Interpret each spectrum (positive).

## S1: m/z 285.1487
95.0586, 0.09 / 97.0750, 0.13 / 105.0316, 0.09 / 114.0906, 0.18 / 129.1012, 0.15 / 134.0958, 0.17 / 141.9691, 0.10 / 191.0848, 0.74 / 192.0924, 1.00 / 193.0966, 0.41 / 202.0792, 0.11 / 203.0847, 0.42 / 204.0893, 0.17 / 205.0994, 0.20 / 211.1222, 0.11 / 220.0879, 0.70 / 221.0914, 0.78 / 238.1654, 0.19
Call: Likely calcium adduct ion: CaC15H26ONa+. Estimated probability 0.58. Observed at 1.8 min.

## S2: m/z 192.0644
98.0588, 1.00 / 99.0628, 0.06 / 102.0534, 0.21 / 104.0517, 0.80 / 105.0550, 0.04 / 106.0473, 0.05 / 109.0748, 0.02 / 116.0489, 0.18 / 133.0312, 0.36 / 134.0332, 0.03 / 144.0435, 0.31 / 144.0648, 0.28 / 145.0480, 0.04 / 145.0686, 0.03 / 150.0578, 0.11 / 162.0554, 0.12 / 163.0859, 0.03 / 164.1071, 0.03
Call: Losses from the precursor: CH2O to 162.0554. Composition C10H10NO3+; not identified further. This scan alone may not settle the call. Observed at 1.9 min.

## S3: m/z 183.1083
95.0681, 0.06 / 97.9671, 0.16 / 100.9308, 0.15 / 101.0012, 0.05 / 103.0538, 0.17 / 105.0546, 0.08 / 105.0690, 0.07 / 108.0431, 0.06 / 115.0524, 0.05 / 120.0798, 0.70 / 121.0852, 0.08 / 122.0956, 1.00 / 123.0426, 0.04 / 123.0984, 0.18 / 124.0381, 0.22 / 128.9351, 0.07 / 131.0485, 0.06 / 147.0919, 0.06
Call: Ion formula probably C4H15N4O4+. Possibly formed in the source. Much of the strong signal is not assigned to this ion. Observed at 1.9 min.

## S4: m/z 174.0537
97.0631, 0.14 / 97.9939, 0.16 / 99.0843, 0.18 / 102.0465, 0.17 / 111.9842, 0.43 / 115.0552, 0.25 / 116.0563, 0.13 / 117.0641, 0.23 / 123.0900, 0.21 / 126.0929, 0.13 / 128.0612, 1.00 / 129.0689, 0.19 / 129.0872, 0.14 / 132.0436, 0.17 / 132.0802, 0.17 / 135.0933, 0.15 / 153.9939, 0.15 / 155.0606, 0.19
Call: Losses from the precursor: C2H2O to 132.0436. Peaks explained: 132.0436 C8H6NO+, 115.0552 C9H7+. C10H8NO2+; most likely C10H7NO2 as [M+H]+. No structure assigned. Much of the strong signal is not assigned to this ion. Observed at 1.9 min.

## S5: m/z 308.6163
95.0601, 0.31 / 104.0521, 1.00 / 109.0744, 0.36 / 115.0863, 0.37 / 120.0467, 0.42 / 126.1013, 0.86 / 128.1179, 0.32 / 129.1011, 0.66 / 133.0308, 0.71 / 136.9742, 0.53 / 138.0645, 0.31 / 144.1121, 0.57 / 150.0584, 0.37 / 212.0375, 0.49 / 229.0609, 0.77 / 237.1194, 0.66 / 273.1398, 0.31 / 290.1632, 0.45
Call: No confident match or formula. Observed at 3.4 min.

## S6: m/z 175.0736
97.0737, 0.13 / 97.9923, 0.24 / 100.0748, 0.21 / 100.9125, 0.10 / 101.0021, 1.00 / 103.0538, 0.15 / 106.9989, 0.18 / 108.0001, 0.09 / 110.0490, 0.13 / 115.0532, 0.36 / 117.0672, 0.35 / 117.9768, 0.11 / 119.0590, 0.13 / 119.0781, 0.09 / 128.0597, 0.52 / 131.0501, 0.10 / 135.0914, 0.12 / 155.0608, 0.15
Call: Losses from the precursor: C2H4O2 to 115.0532. Observed at 3.4 min.

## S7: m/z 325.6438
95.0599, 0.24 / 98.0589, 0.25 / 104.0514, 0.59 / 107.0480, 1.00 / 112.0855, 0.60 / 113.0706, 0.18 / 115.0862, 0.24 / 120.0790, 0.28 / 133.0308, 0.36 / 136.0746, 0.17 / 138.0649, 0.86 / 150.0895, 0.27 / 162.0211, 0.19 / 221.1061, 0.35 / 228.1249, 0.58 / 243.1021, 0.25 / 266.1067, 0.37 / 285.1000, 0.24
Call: Small ions: 115.0862 C5H11N2O+. Observed at 3.5 min.

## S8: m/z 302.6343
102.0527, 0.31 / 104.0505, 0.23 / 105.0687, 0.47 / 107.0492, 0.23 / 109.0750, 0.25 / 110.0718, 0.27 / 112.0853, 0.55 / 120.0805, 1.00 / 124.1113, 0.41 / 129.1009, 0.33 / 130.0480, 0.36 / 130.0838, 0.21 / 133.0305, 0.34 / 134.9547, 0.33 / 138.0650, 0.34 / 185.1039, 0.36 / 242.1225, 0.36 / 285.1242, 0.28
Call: Small ions: 102.0527 C4H8NO2+. Observed at 3.5 min.

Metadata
Sample origin: Photorhabdus or Xenorhabdus
Instrument: impact
Preparation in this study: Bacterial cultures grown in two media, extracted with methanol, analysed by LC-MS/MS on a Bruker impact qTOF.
Material: bacterial culture extract
Method: Bruker impact qTOF LC-MS/MS
Extract: methanol
Data set: PhotoXeno Thai screen
Keywords: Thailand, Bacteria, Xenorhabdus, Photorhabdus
